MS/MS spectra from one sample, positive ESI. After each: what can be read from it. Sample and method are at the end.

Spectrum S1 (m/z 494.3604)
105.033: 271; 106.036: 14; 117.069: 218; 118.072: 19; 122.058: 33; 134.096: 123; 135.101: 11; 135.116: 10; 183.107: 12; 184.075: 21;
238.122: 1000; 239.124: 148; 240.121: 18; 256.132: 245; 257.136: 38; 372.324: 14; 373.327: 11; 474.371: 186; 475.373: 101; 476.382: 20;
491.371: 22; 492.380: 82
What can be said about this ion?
Tentative composition C30H49NNaO3+. This ion alone may not settle the call. Estimated probability 0.61. Retention 504 s.
Peaks: 134.096 = C9H12N+; 117.069 = C9H9+; 105.033 = C7H5O+

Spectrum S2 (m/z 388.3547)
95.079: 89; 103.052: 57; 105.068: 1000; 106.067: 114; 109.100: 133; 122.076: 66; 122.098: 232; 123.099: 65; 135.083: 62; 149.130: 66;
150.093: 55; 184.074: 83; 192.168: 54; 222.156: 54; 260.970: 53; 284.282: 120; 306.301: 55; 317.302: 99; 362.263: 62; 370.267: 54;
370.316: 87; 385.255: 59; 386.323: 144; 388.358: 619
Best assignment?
Likely formula C26H45NO ([M+H]+, ion C26H46NO+). Estimated probability 0.85. Retention 505 s.
Peaks: 388.358 = C26H46NO+ (precursor); 150.093 = C9H12NO+; 122.098 = C8H12N+; 109.100 = C8H13+; 105.068 = C8H9+
Chance of each structure for C26H45NO [M+H]+: N-(2-phenylethyl)octadecanamide, CCCCCCCCCCCCCCCCCC(=O)NCCc1ccccc1 (in silico): 11%; other: 89%

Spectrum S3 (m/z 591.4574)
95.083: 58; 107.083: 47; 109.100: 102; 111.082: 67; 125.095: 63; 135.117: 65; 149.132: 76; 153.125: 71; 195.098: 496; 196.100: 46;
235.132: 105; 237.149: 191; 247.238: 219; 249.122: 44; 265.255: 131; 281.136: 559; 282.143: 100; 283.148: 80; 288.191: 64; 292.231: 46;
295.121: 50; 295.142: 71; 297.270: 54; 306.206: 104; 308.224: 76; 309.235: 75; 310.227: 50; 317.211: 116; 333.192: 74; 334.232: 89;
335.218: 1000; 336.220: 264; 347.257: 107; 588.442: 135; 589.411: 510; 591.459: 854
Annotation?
Tentative composition C36H63O6+. This scan alone may not settle the call. Estimated probability 0.72. Retention 506 s.
Peaks: 591.459 = C36H63O6+ (precursor); 347.257 = C22H35O3+; 335.218 = C20H31O4+; 317.211 = C20H29O3+; 281.136 = C15H21O5+; 237.149 = C14H21O3+; 235.132 = C14H19O3+; 149.132 = C11H17+; 135.117 = C10H15+; 125.095 = C8H13O+; 109.100 = C8H13+

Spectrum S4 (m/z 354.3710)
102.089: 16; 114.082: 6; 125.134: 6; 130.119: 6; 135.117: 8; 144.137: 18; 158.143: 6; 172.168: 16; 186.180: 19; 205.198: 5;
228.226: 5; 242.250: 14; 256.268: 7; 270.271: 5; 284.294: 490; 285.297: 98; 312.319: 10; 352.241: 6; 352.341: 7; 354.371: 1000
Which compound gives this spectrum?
[M+H]+ of C23H47NO; a weak lead is amylamine-C18:0, CCCCCCCCCCCCCCCCCC(=O)NCCCCC or something close to it. This scan alone may not settle the call. Estimated probability 0.68. Retention 510 s.
Peaks: 354.371 = C23H48NO+ (precursor); 284.294 = C18H38NO+ (C5H10 lost)
Chance of each structure for C23H47NO [M+H]+: amylamine-C18:0, CCCCCCCCCCCCCCCCCC(=O)NCCCCC: 6%; N-dodecylundecanamide, CCCCCCCCCCCCNC(=O)CCCCCCCCCC: 3%; N-(3-methylbutyl)octadecanamide, CCCCCCCCCCCCCCCCCC(=O)NCCC(C)C: 3%; other: 88%

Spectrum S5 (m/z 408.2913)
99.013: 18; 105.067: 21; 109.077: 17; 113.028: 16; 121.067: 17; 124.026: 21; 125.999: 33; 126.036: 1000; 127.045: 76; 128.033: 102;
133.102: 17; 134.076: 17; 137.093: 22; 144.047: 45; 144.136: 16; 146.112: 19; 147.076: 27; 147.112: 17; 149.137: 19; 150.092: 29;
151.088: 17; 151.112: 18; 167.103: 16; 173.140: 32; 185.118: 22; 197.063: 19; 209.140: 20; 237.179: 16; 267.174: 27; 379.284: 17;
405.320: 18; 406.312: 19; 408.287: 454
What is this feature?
Likely formula C24H41NO2S ([M+H]+, ion C24H42NO2S+). Estimated probability 0.77. Retention 510 s.
Peaks: 144.047 = C6H10NOS+; 126.036 = C6H8NS+

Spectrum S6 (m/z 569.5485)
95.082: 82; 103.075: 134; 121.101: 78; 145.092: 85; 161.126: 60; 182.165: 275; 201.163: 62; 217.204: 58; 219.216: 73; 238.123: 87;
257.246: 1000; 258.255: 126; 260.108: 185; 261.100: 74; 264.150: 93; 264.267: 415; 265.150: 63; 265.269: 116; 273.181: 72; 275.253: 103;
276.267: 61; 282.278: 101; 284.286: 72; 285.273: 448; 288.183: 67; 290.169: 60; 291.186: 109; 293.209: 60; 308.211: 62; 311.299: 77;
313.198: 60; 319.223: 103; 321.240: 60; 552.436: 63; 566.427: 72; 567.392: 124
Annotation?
Composition C36H73O4+; not identified further. This scan alone may not settle the call. Retention 511 s.

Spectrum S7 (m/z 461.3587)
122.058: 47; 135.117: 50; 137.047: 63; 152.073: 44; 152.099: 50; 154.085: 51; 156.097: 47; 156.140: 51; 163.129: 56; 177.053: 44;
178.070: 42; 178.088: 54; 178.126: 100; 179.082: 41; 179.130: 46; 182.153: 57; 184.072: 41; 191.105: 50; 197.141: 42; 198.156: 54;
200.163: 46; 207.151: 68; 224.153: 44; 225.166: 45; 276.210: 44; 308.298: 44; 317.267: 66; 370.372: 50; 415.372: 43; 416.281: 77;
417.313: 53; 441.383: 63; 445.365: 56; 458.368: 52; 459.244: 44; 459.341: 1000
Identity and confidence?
Small ions: 135.117 C10H15+. Tentative formulas, best first: C24H49N2O6+ 0.09. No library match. Retention 512 s.

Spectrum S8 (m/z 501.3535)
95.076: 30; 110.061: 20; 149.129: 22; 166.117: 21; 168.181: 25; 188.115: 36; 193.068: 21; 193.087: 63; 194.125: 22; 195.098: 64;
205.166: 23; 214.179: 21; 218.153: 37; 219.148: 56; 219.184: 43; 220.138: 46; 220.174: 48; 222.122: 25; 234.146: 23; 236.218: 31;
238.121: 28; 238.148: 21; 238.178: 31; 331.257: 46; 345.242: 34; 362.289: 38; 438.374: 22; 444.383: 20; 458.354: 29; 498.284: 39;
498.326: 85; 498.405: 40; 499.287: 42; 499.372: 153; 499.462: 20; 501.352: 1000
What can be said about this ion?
Tentative composition C29H50NaO5+. This ion alone may not settle the call. Retention 516 s.

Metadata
Source given for the study: animalia
Instrument: maXis
Preparation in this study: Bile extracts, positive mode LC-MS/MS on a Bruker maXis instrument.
Method: positive mode LC-MS/MS, maXis
Material: bile
Data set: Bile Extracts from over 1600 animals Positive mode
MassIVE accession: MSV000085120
